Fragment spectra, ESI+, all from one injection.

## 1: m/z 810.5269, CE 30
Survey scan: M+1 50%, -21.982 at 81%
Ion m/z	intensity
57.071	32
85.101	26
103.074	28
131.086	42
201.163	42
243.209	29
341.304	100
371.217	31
Tentative composition C44H77NO10P+. RT = 2.4 min

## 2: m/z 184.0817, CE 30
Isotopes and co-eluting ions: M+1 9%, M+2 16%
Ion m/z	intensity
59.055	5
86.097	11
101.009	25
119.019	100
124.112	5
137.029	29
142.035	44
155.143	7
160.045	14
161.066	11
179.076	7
Reads as magnesium adduct ion (MgC7H14NO3+). RT = 2.5 min

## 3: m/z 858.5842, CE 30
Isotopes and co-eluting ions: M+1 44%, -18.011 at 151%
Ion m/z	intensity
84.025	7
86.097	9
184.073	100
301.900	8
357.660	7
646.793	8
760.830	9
Tentatively CCCCCC=CCC(O)C(O)CCCCCCCC(=O)OCC(COP(=O)([O-])OCC[N+](C)(C)C)OC(=O)CCCCCCCCCCc1oc(CCC)c(C)c1C or a related isomer (C46H84NO11P, [M+H]+). RT = 2.5 min.
Peaks: 86.097 C5H12N+; 184.073 C5H15NO4P+

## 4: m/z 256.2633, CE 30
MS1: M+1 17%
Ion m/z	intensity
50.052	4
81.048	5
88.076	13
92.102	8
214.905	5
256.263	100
Composition C16H34NO+; not identified further. RT = 2.5 min

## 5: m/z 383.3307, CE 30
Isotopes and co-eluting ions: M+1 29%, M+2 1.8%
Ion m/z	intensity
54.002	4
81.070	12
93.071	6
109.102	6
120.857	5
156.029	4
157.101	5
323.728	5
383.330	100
[M+H-H2O]+ of C27H44O2; best candidate, uncertain: 7-Oxocholesterol, CC(C)CCCC(C)C1CCC2C3C(=O)C=C4CC(O)CCC4(C)C3CCC12C. Class: Steroids and steroid derivatives. RT = 2.5 min.
Possible structures (probability): 7-Oxocholesterol, CC(C)CCCC(C)C1CCC2C3C(=O)C=C4CC(O)CCC4(C)C3CCC12C as [M+H-H2O]+ 0.52; alfacalcidol, C=C1C(=CC=C2CCCC3(C)C2CCC3C(C)CCCC(C)C)CC(O)CC1O as [M+H-H2O]+ 0.10; CC(C)CCCC(C)C1CCC2C3C=CC4CC(=O)C=CC4(C)C3CCC12C as [M+H]+ 0.04; not listed 0.34
Peaks: 81.070 C6H9+; 93.071 C7H9+; 109.102 C8H13+; 157.101 C12H13+; 383.330 C27H43O+ (precursor)

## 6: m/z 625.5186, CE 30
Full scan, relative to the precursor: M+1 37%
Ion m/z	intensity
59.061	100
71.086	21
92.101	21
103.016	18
Composition C41H69O4+; not identified further. A better scan would help confirm this. Much of the strong signal is not assigned to this ion. RT = 2.6 min

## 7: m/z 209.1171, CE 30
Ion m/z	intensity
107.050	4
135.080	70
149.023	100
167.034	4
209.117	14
Composition C12H17O3+; not identified further. May be an in-source fragment. Much of the strong signal is not assigned to this ion. The spectrum may be mixed. RT = 2.6 min

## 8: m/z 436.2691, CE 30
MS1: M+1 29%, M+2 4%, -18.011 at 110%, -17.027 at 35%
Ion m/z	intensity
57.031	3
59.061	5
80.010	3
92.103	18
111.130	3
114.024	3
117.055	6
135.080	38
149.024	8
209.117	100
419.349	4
Likely CC(C)OCC(O)COc1ccc(C(C)(C)c2ccc(OCC(O)CO)cc2)cc1 (C24H34O6, [M+NH4]+). Class: Benzene and substituted derivatives. RT = 2.6 min.
Possible structures for C24H34O6 [M+NH4]+ (probability): CC(C)OCC(O)COc1ccc(C(C)(C)c2ccc(OCC(O)CO)cc2)cc1 0.76; not listed 0.24
Peaks: 117.055 C5H9O3+; 135.080 C9H11O+; 149.024 C8H5O3+; 209.117 C12H17O3+

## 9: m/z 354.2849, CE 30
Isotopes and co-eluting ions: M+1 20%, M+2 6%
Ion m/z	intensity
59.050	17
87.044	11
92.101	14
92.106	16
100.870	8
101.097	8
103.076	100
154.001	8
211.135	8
C17H40NO6+; most likely C17H36O6 as [M+NH4]+. No structure assigned. Class: Organooxygen compounds. RT = 2.6 min.
Possible structures for C17H36O6 [M+NH4]+ (probability): CCCCOCCOCCOCOCCOCCOCCCC 0.26; not listed 0.74
Peaks: 59.050 C3H7O+; 87.044 C4H7O2+; 101.097 C6H13O+; 103.076 C5H11O2+

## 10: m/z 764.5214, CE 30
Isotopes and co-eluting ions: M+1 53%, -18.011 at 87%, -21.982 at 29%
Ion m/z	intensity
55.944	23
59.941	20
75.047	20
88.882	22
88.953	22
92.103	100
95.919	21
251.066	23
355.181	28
Tentative composition C43H75NO8P+. A better scan would help confirm this. Much of the strong signal is not assigned to this ion. RT = 2.6 min

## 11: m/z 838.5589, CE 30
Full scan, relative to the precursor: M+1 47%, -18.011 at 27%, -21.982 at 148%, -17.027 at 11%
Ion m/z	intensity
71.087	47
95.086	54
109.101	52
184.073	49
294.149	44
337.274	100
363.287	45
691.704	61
Likely the lipid PS 40:5 (C46H80NO10P, [M+H]+). RT = 2.6 min.
Peaks: 71.087 C5H11+; 95.086 C7H11+; 109.101 C8H13+; 184.073 C9H12O4+•; 337.274 C21H37O3+

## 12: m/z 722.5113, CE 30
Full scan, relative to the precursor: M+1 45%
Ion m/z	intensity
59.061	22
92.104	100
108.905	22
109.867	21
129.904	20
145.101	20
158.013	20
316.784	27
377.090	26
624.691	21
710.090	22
Tentative composition C41H73NO7P+. A better scan would help confirm this. Much of the strong signal is not assigned to this ion. RT = 2.6 min

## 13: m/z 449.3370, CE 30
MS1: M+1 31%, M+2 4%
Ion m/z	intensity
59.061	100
Tentative composition C26H45N2O4+. A better scan would help confirm this. RT = 2.7 min.
Peaks: 59.061 C2H7N2+

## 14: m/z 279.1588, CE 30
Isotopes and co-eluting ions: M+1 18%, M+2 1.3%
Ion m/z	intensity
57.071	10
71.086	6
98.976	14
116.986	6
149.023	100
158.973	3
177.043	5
[M+H]+ of C16H22O4; best candidate, uncertain: MEHP, CCCCC(CC)COC(=O)c1ccccc1C(=O)O. Class: Benzene and substituted derivatives. RT = 2.7 min.
Possible structures for C16H22O4 [M+H]+ (probability): MEHP, CCCCC(CC)COC(=O)c1ccccc1C(=O)O 0.55; Dibutyl phthalate, CCCCOC(=O)c1ccccc1C(=O)OCCCC 0.08; Octyl hydrogen phthalate, CCCCCCCCOC(=O)c1ccccc1C(=O)O 0.06; Diisobutyl phthalate, CC(C)COC(=O)c1ccccc1C(=O)OCC(C)C 0.04; not listed 0.27
Peaks: 57.071 C4H9+; 71.086 C5H11+; 149.023 C8H5O3+

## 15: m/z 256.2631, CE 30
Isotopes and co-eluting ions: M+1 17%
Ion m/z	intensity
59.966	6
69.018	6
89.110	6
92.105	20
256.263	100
Tentative composition C16H34NO+. RT = 2.7 min

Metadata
Source: Homo sapiens
Acquired on: Thermo Q Exactive Orbitrap
Extract: MeOH:MeCN:H2O (5:3:2)
Material: cultured CD34+-derived reticulocytes
Method: lipidomics, positive mode
Dataset: Complete absence of GLUT1 does not impair human terminal erythroid differentiation
